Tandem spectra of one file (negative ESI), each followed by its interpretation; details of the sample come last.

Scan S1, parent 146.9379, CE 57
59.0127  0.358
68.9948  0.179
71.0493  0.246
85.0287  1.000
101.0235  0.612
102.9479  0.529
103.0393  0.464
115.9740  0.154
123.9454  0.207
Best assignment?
Losses from the precursor: CO2 to 102.9479. The spectrum may be mixed. Elutes at 1.2 min.

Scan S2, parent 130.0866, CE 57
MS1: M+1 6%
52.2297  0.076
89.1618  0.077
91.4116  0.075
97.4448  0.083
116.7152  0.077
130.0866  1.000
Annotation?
Best ion formula, uncertain: C6H12NO2-. This scan alone may not settle the call. Elutes at 1.2 min.

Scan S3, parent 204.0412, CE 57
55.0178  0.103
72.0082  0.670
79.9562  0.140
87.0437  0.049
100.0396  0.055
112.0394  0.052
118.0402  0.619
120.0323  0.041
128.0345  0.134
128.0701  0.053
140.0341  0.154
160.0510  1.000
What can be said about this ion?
C9H6N3O3-; most likely C9H7N3O3 as [M-H]-. No structure assigned. The spectrum may be mixed. Elutes at 1.2 min.
Peaks:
55.0178 = C3H3O-
72.0082 = C2H2NO2-
118.0402 = C6H4N3- (loss of C3H2O3)
160.0510 = C8H6N3O- (loss of CO2)

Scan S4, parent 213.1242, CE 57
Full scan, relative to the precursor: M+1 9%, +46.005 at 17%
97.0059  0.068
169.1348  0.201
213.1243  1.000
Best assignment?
C10H17N2O3-; most likely C10H18N2O3 as [M-H]-. No structure assigned. This scan alone may not settle the call. Elutes at 1.2 min.
Peaks:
169.1348 = C9H17N2O- (loss of CO2)
213.1243 = precursor
Structure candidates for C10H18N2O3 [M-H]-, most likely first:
Dethiobiotin, CC1NC(=O)NC1CCCCCC(=O)O: 0.29
not listed: 0.71

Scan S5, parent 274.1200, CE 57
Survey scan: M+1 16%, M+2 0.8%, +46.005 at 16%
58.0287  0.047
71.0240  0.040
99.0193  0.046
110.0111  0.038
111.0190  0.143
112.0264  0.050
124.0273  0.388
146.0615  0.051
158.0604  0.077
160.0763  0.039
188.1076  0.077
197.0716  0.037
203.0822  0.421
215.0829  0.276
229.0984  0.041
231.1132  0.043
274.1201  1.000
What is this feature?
Likely Cyclo(S-Phe-S-Gln), NC(=O)CCC1NC(=O)C(Cc2ccccc2)NC1=O or a close isomer (C14H17N3O3, [M-H]-). Class: Carboxylic acids and derivatives. Elutes at 1.2 min.
Peaks:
58.0287 = C2H4NO-
71.0240 = C2H3N2O-
99.0193 = C3H3N2O2-
111.0190 = C4H3N2O2-
146.0615 = C9H8NO-
158.0604 = C10H8NO-
160.0763 = C10H10NO-
188.1076 = C12H14NO- (loss of C2H2N2O2)
197.0716 = C12H9N2O- (loss of C2H7NO2)
203.0822 = C11H11N2O2- (loss of C3H5NO)
215.0829 = C12H11N2O2- (loss of C2H5NO)
229.0984 = C13H13N2O2- (loss of CH3NO)
231.1132 = C13H15N2O2- (loss of HNCO)
274.1201 = precursor
Structure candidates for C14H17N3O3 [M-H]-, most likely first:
Cyclo(S-Phe-S-Gln), NC(=O)CCC1NC(=O)C(Cc2ccccc2)NC1=O: 0.71
not listed: 0.29

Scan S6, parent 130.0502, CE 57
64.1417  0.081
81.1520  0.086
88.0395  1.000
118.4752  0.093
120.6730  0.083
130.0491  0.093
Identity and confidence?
Ion formula C5H8NO3-; adduct and structure open. This scan alone may not settle the call. The spectrum may be mixed. Elutes at 1.2 min.
Peaks:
88.0395 = C3H6NO2- (loss of C2H2O)
130.0491 = precursor
Structure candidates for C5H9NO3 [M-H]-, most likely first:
N-acetylalanine, CC(=O)NC(C)C(=O)O: 0.20
N-Acetyl-beta-alanine, CC(=O)NCCC(=O)O: 0.07
not listed: 0.73

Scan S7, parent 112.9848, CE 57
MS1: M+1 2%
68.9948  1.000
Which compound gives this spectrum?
Likely Trifluoroacetic acid, O=C(O)C(F)(F)F (C2HF3O2, [M-H]-). Class: Carboxylic acids and derivatives. This scan alone may not settle the call. Elutes at 1.2 min.
Peaks:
68.9948 = CF3- (loss of CO2)
Structure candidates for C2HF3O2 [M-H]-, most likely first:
Trifluoroacetic acid, O=C(O)C(F)(F)F: 0.78
not listed: 0.22

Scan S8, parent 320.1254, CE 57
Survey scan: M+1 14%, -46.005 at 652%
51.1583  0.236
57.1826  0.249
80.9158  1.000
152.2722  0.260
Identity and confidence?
Ion formula C15H18N3O5-; adduct and structure open. This ion alone may not settle the call. Much of the strong signal is not assigned to this ion. Elutes at 1.2 min.

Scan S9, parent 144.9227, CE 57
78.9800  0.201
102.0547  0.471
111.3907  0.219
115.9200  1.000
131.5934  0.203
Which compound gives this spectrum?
Reads as inorganic or metal-containing ion. This scan alone may not settle the call. The spectrum may be mixed. Elutes at 1.2 min.

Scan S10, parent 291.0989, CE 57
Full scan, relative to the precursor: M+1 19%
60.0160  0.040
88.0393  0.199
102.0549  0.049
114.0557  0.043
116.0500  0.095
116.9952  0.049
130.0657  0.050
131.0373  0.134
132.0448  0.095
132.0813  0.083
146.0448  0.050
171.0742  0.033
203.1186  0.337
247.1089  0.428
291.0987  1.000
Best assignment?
Best ion formula, uncertain: C14H15N2O5-. Elutes at 1.2 min.
Peaks:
88.0393 = C3H6NO2-
102.0549 = C4H8NO2-
114.0557 = C5H8NO2-
116.0500 = C8H6N-
130.0657 = C9H8N-
132.0448 = C8H6NO-
132.0813 = C9H10N-
146.0448 = C5H8NO4-
203.1186 = C12H15N2O- (loss of C2O4)
247.1089 = C13H15N2O3- (loss of CO2)
291.0987 = precursor

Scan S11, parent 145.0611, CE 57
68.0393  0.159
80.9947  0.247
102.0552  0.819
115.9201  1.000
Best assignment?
Ion formula C5H9N2O3-; adduct and structure open. This scan alone may not settle the call. Much of the strong signal is not assigned to this ion. The spectrum may be mixed. Elutes at 1.2 min.

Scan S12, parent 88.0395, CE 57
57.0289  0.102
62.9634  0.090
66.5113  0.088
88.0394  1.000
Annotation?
Best ion formula, uncertain: C3H6NO2-. May be an in-source fragment. Elutes at 1.3 min.

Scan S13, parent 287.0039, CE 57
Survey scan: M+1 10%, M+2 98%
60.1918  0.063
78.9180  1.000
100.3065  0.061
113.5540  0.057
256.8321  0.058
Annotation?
Tentatively Propallylonal, C=C(Br)CC1(C(C)C)C(=O)NC(=O)NC1=O (C10H13BrN2O3, [M-H]-). This scan alone may not settle the call. Elutes at 1.3 min.
Peaks:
78.9180 = Br-
Structure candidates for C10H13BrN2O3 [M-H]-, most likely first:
Propallylonal, C=C(Br)CC1(C(C)C)C(=O)NC(=O)NC1=O: 0.61
not listed: 0.39

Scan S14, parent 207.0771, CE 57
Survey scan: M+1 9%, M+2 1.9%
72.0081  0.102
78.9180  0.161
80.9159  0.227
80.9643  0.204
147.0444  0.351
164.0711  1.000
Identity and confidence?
Likely N-carbamoylphenylalanine, NC(=O)NC(Cc1ccccc1)C(=O)O (C10H12N2O3, [M-H]-). Class: Carboxylic acids and derivatives. Elutes at 1.3 min.
Peaks:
72.0081 = C2H2NO2-
147.0444 = C9H7O2- (piece *C(Cc1ccccc1)C(=O)O)
164.0711 = C9H10NO2- (loss of HNCO)
Structure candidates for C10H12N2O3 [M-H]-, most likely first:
N-carbamoylphenylalanine, NC(=O)NC(Cc1ccccc1)C(=O)O: 0.77
not listed: 0.23

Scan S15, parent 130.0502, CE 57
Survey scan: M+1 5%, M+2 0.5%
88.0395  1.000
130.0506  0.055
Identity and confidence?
Ion formula C5H8NO3-; adduct and structure open. This scan alone may not settle the call. Elutes at 1.3 min.
Peaks:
88.0395 = C3H6NO2- (loss of C2H2O)
130.0506 = precursor
Structure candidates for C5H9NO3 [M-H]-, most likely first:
N-acetylalanine, CC(=O)NC(C)C(=O)O: 0.19
not listed: 0.81

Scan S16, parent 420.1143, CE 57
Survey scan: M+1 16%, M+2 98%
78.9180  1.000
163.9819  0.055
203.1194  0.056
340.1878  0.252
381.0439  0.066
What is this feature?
Best ion formula, uncertain: C17H23BrN7O-. This scan alone may not settle the call. Elutes at 1.3 min.
Peaks:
78.9180 = Br-
163.9819 = C3H7BrN3-
203.1194 = C12H15N2O-
340.1878 = C17H22N7O- (loss of HBr)

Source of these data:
Acquired on: Thermo Q Exactive HF hybrid Orbitrap
This injection: material: bacterial growth medium; dose: 20 µM; treatment: Tolazamide; medium: Brain Heart Infusion; run type: medium control; sample source: bacterial growth media
Title: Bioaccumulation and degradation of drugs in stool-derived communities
